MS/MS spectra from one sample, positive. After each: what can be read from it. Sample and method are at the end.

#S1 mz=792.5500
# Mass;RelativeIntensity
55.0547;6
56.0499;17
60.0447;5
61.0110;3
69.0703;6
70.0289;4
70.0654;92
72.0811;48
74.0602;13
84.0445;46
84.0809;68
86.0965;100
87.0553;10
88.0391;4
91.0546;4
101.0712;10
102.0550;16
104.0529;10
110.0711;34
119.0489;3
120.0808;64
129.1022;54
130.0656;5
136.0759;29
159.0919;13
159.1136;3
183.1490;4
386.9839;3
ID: By mass alone: 159.0919 C10H11N2+, 136.0759 C8H10NO+, 129.1022 C6H13N2O+, 120.0808 C8H10N+, 110.0711 C5H8N3+, 102.0550 C4H8NO2+, 101.0712 C4H9N2O+, 87.0553 C3H7N2O+, 86.0965 C5H12N+, 84.0809 C5H10N+, 84.0445 C4H6NO+, 74.0602 C3H8NO+, 72.0811 C4H10N+, 70.0654 C4H8N+, 69.0703 C5H9+, 60.0447 C2H6NO+, 56.0499 C3H6N+, 55.0547 C4H7+. Commonly read as 136.0759 (tyrosine immonium), 120.0808 (phenylalanine immonium), 110.0711 (histidine immonium), though other structures fit. Eluted at 5.2 min.

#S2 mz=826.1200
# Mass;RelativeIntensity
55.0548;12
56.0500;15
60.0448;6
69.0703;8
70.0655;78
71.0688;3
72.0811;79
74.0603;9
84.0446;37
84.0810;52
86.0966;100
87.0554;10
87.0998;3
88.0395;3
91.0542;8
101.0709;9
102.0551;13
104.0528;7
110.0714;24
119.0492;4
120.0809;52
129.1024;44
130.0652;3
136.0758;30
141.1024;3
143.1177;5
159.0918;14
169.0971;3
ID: By mass alone: 159.0918 C10H11N2+, 143.1177 C7H15N2O+, 136.0758 C8H10NO+, 129.1024 C6H13N2O+, 120.0809 C8H10N+, 110.0714 C5H8N3+, 102.0551 C4H8NO2+, 101.0709 C4H9N2O+, 91.0542 C7H7+, 87.0554 C3H7N2O+, 86.0966 C5H12N+, 84.0810 C5H10N+, 84.0446 C4H6NO+, 74.0603 C3H8NO+, 72.0811 C4H10N+, 70.0655 C4H8N+, 69.0703 C5H9+, 60.0448 C2H6NO+, 56.0500 C3H6N+, 55.0548 C4H7+. Commonly read as 136.0758 (tyrosine immonium), 120.0809 (phenylalanine immonium), 110.0714 (histidine immonium), though other structures fit. Eluted at 4.8 min.

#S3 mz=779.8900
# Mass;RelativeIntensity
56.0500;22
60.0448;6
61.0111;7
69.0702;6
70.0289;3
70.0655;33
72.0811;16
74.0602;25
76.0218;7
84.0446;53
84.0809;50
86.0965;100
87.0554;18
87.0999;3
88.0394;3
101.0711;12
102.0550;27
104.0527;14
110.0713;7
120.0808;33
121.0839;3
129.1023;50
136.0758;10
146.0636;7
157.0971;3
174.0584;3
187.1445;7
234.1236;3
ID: By mass alone: 136.0758 C8H10NO+, 129.1023 C6H13N2O+, 120.0808 C8H10N+, 110.0713 C5H8N3+, 102.0550 C4H8NO2+, 101.0711 C4H9N2O+, 87.0554 C3H7N2O+, 86.0965 C5H12N+, 84.0809 C5H10N+, 84.0446 C4H6NO+, 74.0602 C3H8NO+, 72.0811 C4H10N+, 70.0655 C4H8N+, 69.0702 C5H9+, 60.0448 C2H6NO+, 56.0500 C3H6N+. Commonly read as 120.0808 (phenylalanine immonium), 86.0965 (leucine or isoleucine immonium), 84.0809 (lysine or pipecolate immonium), though other structures fit. Eluted at 4.2 min.

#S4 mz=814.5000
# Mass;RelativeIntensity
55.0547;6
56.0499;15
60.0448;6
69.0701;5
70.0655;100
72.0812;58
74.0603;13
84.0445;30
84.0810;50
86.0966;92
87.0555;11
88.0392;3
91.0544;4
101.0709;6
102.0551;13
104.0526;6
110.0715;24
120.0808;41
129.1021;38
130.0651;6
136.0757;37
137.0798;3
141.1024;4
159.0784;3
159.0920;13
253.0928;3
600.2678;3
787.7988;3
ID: By mass alone: 159.0920 C10H11N2+, 136.0757 C8H10NO+, 130.0651 C9H8N+, 129.1021 C6H13N2O+, 120.0808 C8H10N+, 110.0715 C5H8N3+, 102.0551 C4H8NO2+, 101.0709 C4H9N2O+, 87.0555 C3H7N2O+, 86.0966 C5H12N+, 84.0810 C5H10N+, 84.0445 C4H6NO+, 74.0603 C3H8NO+, 72.0812 C4H10N+, 70.0655 C4H8N+, 69.0701 C5H9+, 60.0448 C2H6NO+, 56.0499 C3H6N+, 55.0547 C4H7+. Commonly read as 136.0757 (tyrosine immonium), 120.0808 (phenylalanine immonium), 110.0715 (histidine immonium), though other structures fit. Eluted at 5.5 min.

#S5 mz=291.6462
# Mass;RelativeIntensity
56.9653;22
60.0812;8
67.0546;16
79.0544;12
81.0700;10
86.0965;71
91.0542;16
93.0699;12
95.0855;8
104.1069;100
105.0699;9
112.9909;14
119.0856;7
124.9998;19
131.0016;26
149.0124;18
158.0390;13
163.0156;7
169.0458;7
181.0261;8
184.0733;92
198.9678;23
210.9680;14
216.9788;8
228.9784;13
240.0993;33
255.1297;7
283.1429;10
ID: By mass alone: 91.0542 C7H7+, 86.0965 C5H12N+, 81.0700 C6H9+, 79.0544 C6H7+, 67.0546 C5H7+, 60.0812 C3H10N+. Commonly read as 91.0542 (benzyl or tropylium), though other structures fit. Eluted at 6.0 min.

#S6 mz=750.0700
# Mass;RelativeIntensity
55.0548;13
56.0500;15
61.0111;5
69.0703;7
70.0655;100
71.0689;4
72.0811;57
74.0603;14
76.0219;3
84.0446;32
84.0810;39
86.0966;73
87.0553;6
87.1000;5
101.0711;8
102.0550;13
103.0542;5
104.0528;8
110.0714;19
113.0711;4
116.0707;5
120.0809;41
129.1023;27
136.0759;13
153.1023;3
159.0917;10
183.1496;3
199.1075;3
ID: By mass alone: 159.0917 C10H11N2+, 136.0759 C8H10NO+, 129.1023 C6H13N2O+, 120.0809 C8H10N+, 110.0714 C5H8N3+, 102.0550 C4H8NO2+, 101.0711 C4H9N2O+, 87.0553 C3H7N2O+, 86.0966 C5H12N+, 84.0810 C5H10N+, 84.0446 C4H6NO+, 74.0603 C3H8NO+, 72.0811 C4H10N+, 70.0655 C4H8N+, 69.0703 C5H9+, 56.0500 C3H6N+, 55.0548 C4H7+. Commonly read as 120.0809 (phenylalanine immonium), 110.0714 (histidine immonium), 86.0966 (leucine or isoleucine immonium), though other structures fit. Eluted at 5.0 min.

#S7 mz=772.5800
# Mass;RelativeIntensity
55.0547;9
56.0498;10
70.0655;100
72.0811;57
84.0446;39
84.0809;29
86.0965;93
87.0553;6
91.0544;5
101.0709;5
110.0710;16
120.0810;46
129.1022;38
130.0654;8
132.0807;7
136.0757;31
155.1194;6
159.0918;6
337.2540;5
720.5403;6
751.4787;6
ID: By mass alone: 159.0918 C10H11N2+, 136.0757 C8H10NO+, 132.0807 C9H10N+, 130.0654 C9H8N+, 129.1022 C6H13N2O+, 120.0810 C8H10N+, 110.0710 C5H8N3+, 101.0709 C4H9N2O+, 87.0553 C3H7N2O+, 86.0965 C5H12N+, 84.0809 C5H10N+, 84.0446 C4H6NO+, 72.0811 C4H10N+, 70.0655 C4H8N+, 56.0498 C3H6N+, 55.0547 C4H7+. Commonly read as 136.0757 (tyrosine immonium), 120.0810 (phenylalanine immonium), 110.0710 (histidine immonium), though other structures fit. Eluted at 5.6 min.

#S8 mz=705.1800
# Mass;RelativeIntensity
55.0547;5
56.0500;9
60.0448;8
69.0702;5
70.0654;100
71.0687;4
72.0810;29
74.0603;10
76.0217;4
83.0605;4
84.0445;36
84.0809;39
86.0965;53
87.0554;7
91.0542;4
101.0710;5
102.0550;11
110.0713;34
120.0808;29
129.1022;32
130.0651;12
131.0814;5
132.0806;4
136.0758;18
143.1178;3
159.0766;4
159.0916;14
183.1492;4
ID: By mass alone: 159.0916 C10H11N2+, 136.0758 C8H10NO+, 131.0814 C5H11N2O2+, 130.0651 C9H8N+, 129.1022 C6H13N2O+, 120.0808 C8H10N+, 110.0713 C5H8N3+, 102.0550 C4H8NO2+, 101.0710 C4H9N2O+, 87.0554 C3H7N2O+, 86.0965 C5H12N+, 84.0809 C5H10N+, 84.0445 C4H6NO+, 74.0603 C3H8NO+, 72.0810 C4H10N+, 70.0654 C4H8N+, 69.0702 C5H9+, 60.0448 C2H6NO+, 56.0500 C3H6N+, 55.0547 C4H7+. Commonly read as 136.0758 (tyrosine immonium), 120.0808 (phenylalanine immonium), 110.0713 (histidine immonium), though other structures fit. Eluted at 4.5 min.

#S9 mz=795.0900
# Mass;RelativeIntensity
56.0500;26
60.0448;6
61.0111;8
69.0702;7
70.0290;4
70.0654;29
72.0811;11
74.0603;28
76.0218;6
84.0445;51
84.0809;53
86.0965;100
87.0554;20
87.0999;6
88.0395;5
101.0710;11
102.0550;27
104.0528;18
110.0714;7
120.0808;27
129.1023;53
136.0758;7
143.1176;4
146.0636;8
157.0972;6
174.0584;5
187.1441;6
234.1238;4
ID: By mass alone: 157.0972 C7H13N2O2+, 136.0758 C8H10NO+, 129.1023 C6H13N2O+, 120.0808 C8H10N+, 110.0714 C5H8N3+, 102.0550 C4H8NO2+, 101.0710 C4H9N2O+, 88.0395 C3H6NO2+, 87.0554 C3H7N2O+, 86.0965 C5H12N+, 84.0809 C5H10N+, 84.0445 C4H6NO+, 74.0603 C3H8NO+, 72.0811 C4H10N+, 70.0654 C4H8N+, 69.0702 C5H9+, 60.0448 C2H6NO+, 56.0500 C3H6N+. Commonly read as 120.0808 (phenylalanine immonium), 86.0965 (leucine or isoleucine immonium), 84.0809 (lysine or pipecolate immonium), though other structures fit. Eluted at 4.2 min.

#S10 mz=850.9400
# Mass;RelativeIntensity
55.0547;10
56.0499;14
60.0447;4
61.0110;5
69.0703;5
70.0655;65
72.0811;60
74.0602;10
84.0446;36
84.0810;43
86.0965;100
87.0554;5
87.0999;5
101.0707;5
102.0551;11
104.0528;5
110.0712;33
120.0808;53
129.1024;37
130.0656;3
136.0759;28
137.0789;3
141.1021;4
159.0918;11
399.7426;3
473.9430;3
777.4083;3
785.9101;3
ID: By mass alone: 159.0918 C10H11N2+, 136.0759 C8H10NO+, 129.1024 C6H13N2O+, 120.0808 C8H10N+, 110.0712 C5H8N3+, 102.0551 C4H8NO2+, 101.0707 C4H9N2O+, 87.0554 C3H7N2O+, 86.0965 C5H12N+, 84.0810 C5H10N+, 84.0446 C4H6NO+, 74.0602 C3H8NO+, 72.0811 C4H10N+, 70.0655 C4H8N+, 56.0499 C3H6N+, 55.0547 C4H7+. Commonly read as 136.0759 (tyrosine immonium), 120.0808 (phenylalanine immonium), 110.0712 (histidine immonium), though other structures fit. Eluted at 5.5 min.

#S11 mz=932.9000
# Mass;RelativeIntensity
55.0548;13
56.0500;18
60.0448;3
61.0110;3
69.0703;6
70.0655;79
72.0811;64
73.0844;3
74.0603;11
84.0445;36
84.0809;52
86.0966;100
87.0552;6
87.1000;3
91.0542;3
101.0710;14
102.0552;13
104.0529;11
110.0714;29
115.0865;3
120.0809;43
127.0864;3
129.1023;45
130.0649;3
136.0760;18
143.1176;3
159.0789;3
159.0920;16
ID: By mass alone: 159.0920 C10H11N2+, 136.0760 C8H10NO+, 129.1023 C6H13N2O+, 120.0809 C8H10N+, 110.0714 C5H8N3+, 102.0552 C4H8NO2+, 101.0710 C4H9N2O+, 87.0552 C3H7N2O+, 86.0966 C5H12N+, 84.0809 C5H10N+, 84.0445 C4H6NO+, 74.0603 C3H8NO+, 72.0811 C4H10N+, 70.0655 C4H8N+, 69.0703 C5H9+, 56.0500 C3H6N+, 55.0548 C4H7+. Commonly read as 159.0920 (tryptophan immonium), 136.0760 (tyrosine immonium), 120.0809 (phenylalanine immonium), though other structures fit. Eluted at 4.8 min.

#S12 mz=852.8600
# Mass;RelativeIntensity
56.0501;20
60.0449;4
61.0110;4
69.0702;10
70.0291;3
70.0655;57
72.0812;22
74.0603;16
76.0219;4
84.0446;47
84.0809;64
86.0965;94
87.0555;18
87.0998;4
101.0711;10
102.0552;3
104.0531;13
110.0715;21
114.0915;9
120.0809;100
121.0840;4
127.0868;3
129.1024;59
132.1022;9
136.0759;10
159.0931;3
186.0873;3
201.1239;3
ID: By mass alone: 136.0759 C8H10NO+, 132.1022 C6H14NO2+, 129.1024 C6H13N2O+, 120.0809 C8H10N+, 114.0915 C6H12NO+, 110.0715 C5H8N3+, 101.0711 C4H9N2O+, 87.0555 C3H7N2O+, 86.0965 C5H12N+, 84.0809 C5H10N+, 84.0446 C4H6NO+, 74.0603 C3H8NO+, 72.0812 C4H10N+, 70.0655 C4H8N+, 69.0702 C5H9+, 56.0501 C3H6N+. Commonly read as 120.0809 (phenylalanine immonium), 110.0715 (histidine immonium), 86.0965 (leucine or isoleucine immonium), though other structures fit. Eluted at 4.2 min.

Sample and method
Organism or sample type: Mus musculus
MS platform: Q Exactive
Study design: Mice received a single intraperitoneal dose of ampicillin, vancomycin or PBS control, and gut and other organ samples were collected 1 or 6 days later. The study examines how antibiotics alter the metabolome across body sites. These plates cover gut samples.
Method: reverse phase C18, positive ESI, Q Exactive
Extract: methanol-water (1:1)
Title: ABX 3D Mouse Plates 1-16
